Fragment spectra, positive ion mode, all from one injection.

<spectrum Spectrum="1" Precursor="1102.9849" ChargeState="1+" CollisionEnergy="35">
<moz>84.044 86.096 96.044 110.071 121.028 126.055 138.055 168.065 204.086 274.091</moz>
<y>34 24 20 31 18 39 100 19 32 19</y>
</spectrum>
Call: Low-mass fragments fit 168.065 C8H10NO3+, 138.055 C7H8NO2+, 126.055 C6H8NO2+, 110.071 C5H8N3+, 96.044 C5H6NO+, 86.096 C5H12N+, 84.044 C4H6NO+. tR 7.4 min.

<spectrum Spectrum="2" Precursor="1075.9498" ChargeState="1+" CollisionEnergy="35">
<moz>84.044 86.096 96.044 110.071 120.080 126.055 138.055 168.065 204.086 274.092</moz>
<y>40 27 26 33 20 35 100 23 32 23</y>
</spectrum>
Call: Low-mass fragments fit 168.065 C8H10NO3+, 138.055 C7H8NO2+, 126.055 C6H8NO2+, 120.080 C8H10N+, 110.071 C5H8N3+, 96.044 C5H6NO+, 86.096 C5H12N+, 84.044 C4H6NO+. tR 7.4 min.

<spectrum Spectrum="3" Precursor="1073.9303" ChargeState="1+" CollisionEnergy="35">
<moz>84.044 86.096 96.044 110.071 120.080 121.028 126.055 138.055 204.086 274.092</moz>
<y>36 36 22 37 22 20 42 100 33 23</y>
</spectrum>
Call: Low-mass fragments fit 138.055 C7H8NO2+, 126.055 C6H8NO2+, 120.080 C8H10N+, 110.071 C5H8N3+, 96.044 C5H6NO+, 86.096 C5H12N+, 84.044 C4H6NO+. tR 7.4 min.

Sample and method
Organism: Homo sapiens
Acquired on: Thermo Orbitrap Fusion Lumos Tribrid
Sample metadata: clinical group: leukemia, short-term responder to CD19 CAR T therapy; time: day 28 after CAR T infusion; method: reversed-phase positive; material: bone marrow serum; treatment: CD19 CAR T cell therapy; outcome: Short term responders
Data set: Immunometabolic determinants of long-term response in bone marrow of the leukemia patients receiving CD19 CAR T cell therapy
